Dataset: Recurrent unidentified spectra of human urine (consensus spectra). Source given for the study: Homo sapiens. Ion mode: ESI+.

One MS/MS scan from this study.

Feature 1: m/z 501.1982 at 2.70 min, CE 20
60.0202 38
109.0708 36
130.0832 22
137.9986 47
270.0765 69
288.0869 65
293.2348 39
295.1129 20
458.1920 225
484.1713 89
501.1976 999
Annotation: Neutral losses: NH3 to 484.1713, HNCO to 458.1920.
